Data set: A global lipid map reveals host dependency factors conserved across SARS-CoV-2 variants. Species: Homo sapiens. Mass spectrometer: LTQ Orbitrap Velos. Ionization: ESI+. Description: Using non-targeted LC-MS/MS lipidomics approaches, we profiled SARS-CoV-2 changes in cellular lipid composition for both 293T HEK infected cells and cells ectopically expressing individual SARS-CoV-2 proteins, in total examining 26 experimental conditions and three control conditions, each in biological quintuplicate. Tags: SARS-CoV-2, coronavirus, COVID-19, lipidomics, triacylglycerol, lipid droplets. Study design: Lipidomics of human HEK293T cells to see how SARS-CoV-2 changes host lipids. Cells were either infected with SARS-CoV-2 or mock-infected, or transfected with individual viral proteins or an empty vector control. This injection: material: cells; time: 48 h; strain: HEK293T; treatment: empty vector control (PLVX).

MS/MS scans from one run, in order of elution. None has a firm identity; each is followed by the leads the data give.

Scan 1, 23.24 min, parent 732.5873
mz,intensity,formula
95.085,6,C7H11+
96.089,3,
97.101,8,C7H13+
99.117,4,
109.101,4,C8H13+
111.116,5,C8H15+
121.101,2,
124.937,3,
135.117,4,C10H15+
149.132,2,
163.148,2,
184.074,42,C5H15NO4P+
266.254,4,
266.283,4,
293.283,2,
294.316,8,C20H40N+
295.320,7,
296.321,4,
305.087,2,
306.916,2,
312.261,2,
324.081,2,
336.327,6,C22H42NO+
339.290,66,C21H39O3+
340.293,100,
341.296,60,
367.321,14,C23H43O3+
368.324,24,
369.328,17,
392.294,7,
393.295,13,
394.301,6,
555.318,2,
591.571,40,C39H75O3+
627.269,2,
712.916,2,
Best ion formula, uncertain: C41H83NO7P+. Likely class: Glycerophospholipids. Confidence 0.81.

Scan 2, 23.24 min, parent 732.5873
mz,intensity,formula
339.324,4,
340.310,5,
341.309,3,
364.268,3,
365.290,4,
366.278,2,
367.366,1,
368.329,2,
369.342,1,
392.262,12,
393.329,19,
394.314,10,
590.690,4,
591.571,100,C39H75O3+
592.240,3,
714.583,6,
Best ion formula, uncertain: C41H83NO7P+. A better scan would help confirm this. Confidence 0.79.

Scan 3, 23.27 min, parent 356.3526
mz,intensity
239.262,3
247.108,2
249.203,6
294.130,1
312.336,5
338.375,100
Composition C22H46NO2+; not identified further. Much of the strong signal is not assigned to this ion.

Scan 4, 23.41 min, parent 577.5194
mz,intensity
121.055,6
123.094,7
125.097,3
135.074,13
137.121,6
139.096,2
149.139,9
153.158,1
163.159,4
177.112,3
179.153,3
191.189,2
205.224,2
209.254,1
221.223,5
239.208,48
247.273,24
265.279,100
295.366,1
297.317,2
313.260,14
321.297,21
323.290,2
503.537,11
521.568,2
Best ion formula, uncertain: C37H69O4+. A better scan would help confirm this. Much of the strong signal is not assigned to this ion.

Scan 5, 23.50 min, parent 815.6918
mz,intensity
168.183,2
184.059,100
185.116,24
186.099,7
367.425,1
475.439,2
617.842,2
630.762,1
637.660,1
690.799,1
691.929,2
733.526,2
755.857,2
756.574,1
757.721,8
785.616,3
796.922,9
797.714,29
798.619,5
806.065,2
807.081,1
Best ion formula, uncertain: C47H94N2O6P+. The selected precursor is its M+2 isotope peak.

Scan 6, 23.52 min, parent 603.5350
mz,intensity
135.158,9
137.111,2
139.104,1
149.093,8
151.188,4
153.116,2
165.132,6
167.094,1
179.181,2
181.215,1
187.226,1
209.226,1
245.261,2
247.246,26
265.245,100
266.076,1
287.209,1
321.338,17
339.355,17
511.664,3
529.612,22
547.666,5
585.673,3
Best ion formula, uncertain: C39H71O4+. Much of the strong signal is not assigned to this ion.

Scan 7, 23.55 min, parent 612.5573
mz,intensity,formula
128.861,5,
135.855,6,
140.152,6,
160.210,5,
182.222,6,
264.269,69,C18H34N+
268.301,100,C18H38N+
279.328,6,
283.265,11,
309.705,7,
311.295,15,C20H39O2+
355.071,10,
357.068,10,
427.088,6,
437.735,6,
575.506,6,
608.198,7,
Composition C37H74NO5+; not identified further. A better scan would help confirm this. Confidence 0.98.

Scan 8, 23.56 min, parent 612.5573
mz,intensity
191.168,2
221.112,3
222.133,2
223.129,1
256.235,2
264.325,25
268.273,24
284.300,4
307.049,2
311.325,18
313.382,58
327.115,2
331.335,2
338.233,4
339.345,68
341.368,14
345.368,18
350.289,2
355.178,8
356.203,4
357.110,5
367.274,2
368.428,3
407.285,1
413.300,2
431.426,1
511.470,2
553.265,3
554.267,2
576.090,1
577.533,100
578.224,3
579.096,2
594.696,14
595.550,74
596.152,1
Composition C37H74NO5+; not identified further. A better scan would help confirm this. Much of the strong signal is not assigned to this ion.

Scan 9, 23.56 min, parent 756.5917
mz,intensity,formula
273.260,2,
294.353,2,
337.375,1,
364.373,5,
365.377,30,
390.347,3,
392.332,100,C28H42N+
393.470,3,
420.360,6,C23H51NO3P+
615.637,1,
697.594,1,
738.599,16,
Best ion formula, uncertain: C43H83NO7P+. Confidence 0.74.

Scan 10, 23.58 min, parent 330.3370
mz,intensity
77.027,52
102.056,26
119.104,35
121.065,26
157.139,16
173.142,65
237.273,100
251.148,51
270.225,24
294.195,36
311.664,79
Likely formula C20H40O2 ([M+NH4]+, ion C20H44NO2+). Much of the strong signal is not assigned to this ion.

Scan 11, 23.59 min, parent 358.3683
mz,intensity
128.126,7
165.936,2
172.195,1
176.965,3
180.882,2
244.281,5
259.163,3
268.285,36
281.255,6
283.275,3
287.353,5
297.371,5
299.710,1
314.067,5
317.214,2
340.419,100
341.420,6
Best ion formula, uncertain: C22H48NO2+. Much of the strong signal is not assigned to this ion.

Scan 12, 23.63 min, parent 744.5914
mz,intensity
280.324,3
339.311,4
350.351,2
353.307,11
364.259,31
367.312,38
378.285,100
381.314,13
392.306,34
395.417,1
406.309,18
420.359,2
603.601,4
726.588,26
Best ion formula, uncertain: C42H83NO7P+. A better scan would help confirm this.

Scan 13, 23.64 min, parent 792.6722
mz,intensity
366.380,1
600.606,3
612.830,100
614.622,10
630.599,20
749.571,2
Best ion formula, uncertain: C48H90NO7+. Much of the strong signal is not assigned to this ion.

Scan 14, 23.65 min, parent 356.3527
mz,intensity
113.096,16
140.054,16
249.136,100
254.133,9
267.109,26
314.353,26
Best ion formula, uncertain: C22H46NO2+.

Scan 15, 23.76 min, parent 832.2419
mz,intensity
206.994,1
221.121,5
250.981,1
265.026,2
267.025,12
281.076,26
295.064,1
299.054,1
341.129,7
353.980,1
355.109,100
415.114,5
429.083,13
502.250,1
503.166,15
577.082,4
Likely siloxane background ion. A better scan would help confirm this. Confidence 0.93.

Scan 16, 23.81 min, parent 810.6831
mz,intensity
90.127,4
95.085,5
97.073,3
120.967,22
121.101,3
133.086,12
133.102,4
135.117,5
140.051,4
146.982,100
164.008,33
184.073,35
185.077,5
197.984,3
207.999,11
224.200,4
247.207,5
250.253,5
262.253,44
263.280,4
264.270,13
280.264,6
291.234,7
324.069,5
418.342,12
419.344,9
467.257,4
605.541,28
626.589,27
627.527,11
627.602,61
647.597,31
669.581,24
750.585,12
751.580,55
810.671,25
Low-mass fragments fit 135.117 C10H15+, 133.086 C6H13O3+, 95.085 C7H11+. No formula scored well. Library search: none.
